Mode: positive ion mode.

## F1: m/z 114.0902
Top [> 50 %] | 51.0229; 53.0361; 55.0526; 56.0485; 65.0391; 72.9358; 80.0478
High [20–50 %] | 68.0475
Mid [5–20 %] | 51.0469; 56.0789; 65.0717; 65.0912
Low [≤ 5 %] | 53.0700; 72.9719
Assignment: Tentative composition C6H12NO+. A better scan would help confirm this. Much of the strong signal is not assigned to this ion. tR 5.9 min.

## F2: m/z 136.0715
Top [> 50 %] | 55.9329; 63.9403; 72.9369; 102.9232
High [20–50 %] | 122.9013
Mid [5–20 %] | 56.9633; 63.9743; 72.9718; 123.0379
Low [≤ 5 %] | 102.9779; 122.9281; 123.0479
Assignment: Tentative composition C6H11NNaO+. Another ion of the same compound would help confirm this. Much of the strong signal is not assigned to this ion. tR 5.9 min.

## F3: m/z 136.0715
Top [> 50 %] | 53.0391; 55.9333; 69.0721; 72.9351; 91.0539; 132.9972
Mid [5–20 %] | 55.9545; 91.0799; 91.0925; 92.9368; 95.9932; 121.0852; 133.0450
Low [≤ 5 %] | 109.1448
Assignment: Tentative composition C6H11NNaO+. Another ion of the same compound would help confirm this. Much of the strong signal is not assigned to this ion. tR 5.9 min.

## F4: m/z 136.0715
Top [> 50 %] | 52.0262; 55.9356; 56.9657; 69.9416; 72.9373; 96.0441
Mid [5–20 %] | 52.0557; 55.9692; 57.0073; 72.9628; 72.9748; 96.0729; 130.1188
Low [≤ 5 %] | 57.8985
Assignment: Tentative composition C6H11NNaO+. Another ion of the same compound would help confirm this. Much of the strong signal is not assigned to this ion. tR 5.9 min.

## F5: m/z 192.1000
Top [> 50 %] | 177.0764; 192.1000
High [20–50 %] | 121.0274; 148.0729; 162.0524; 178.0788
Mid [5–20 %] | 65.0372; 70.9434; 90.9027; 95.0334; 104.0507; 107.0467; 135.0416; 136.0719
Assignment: Ion formula C11H14NO2+; adduct and structure open. A better scan would help confirm this. (p = 0.95). tR 5.9 min.
Fragment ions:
192.1000 C11H14NO2+ precursor
177.0764 C10H11NO2+•
121.0274 C7H5O2+ (loss of C4H9N)
65.0372 C5H5+ (loss of C6H9NO2)

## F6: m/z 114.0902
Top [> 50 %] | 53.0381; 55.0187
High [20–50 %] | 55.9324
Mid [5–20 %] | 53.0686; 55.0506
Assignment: Tentative composition C6H12NO+. A better scan would help confirm this. tR 6.0 min.

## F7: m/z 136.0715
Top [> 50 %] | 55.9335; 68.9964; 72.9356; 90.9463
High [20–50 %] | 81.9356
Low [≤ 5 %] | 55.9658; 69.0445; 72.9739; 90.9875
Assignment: Tentative composition C6H11NNaO+. Another ion of the same compound would help confirm this. Much of the strong signal is not assigned to this ion. tR 6.0 min.

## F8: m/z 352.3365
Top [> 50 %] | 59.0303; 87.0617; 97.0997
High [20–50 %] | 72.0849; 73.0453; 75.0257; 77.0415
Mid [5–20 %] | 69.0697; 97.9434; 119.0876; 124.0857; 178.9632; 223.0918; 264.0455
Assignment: Low-mass fragments fit 97.0997 C7H13+, 69.0697 C5H9+. tR 6.0 min.

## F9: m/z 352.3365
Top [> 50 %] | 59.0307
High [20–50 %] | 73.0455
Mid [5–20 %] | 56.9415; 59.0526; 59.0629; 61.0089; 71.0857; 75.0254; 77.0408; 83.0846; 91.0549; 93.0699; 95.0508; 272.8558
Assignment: Low-mass fragments fit 93.0699 C7H9+, 83.0846 C6H11+, 71.0857 C5H11+. tR 6.0 min.

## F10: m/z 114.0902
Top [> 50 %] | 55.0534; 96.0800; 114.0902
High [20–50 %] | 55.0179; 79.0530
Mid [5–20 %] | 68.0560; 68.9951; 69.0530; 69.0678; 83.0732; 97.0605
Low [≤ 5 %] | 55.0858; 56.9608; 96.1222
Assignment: [M+H]+ of C6H11NO; best candidate, uncertain: Caprolactam, OC1=NCCCCC1. (p = 0.69). tR 6.0 min.
Fragment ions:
114.0902 C6H12NO+ precursor
96.0800 C6H10N+ (loss of H2O)
79.0530 C6H7+ (loss of H2O + NH3)
55.0534 C4H7+ (loss of C2H5NO)
55.0179 C3H3O+ (loss of C3H9N)
Possible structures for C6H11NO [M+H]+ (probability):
Caprolactam, OC1=NCCCCC1 69%
Cyclohexanone oxime, ON=C1CCCCC1 7%
none of these 24%

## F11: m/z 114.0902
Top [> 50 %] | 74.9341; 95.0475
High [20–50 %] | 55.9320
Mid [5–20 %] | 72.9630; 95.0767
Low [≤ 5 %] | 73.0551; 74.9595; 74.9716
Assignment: Tentative composition C6H12NO+. Much of the strong signal is not assigned to this ion. tR 6.0 min.

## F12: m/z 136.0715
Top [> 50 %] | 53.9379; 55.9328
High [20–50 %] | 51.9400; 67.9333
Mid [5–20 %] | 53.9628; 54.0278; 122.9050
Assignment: Tentative composition C6H11NNaO+. Another ion of the same compound would help confirm this. Much of the strong signal is not assigned to this ion. tR 6.1 min.

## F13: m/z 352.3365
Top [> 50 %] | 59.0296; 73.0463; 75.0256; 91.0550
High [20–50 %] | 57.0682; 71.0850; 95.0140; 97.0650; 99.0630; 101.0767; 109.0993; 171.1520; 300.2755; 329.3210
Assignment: Low-mass fragments fit 97.0650 C6H9O+, 71.0850 C5H11+. tR 6.1 min.

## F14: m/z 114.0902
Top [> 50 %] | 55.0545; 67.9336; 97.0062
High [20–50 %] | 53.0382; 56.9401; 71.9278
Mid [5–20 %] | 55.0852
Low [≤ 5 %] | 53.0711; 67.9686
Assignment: Ion formula C6H12NO+; adduct and structure open. Much of the strong signal is not assigned to this ion. tR 6.1 min.

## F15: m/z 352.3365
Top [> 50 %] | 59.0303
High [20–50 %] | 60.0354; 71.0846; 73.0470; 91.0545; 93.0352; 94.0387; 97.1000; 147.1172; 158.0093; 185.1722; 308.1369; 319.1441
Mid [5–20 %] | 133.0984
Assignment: Low-mass fragments fit 97.1000 C7H13+, 94.0387 C4H4N3+, 91.0545 C7H7+, 71.0846 C5H11+. Commonly read as 91.0545 (benzyl or tropylium), though other structures fit. tR 6.1 min.

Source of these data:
Species: Brachypodium distachyon
MS platform: 6520 Quadrupole Time-of-Flight LC/MS
Preparation in this study: Nutrient solution centrifuged, 1.6 mL dried and redissolved in 100 uL water; 20 uL injected on C18 (Hypersil Gold AQ) column, water/acetonitrile formic acid gradient, Agilent 6520 qTOF, positive mode, m/z 100-1500.
Strain: Bd21 and SBW25
Material: plant growth solution
Title: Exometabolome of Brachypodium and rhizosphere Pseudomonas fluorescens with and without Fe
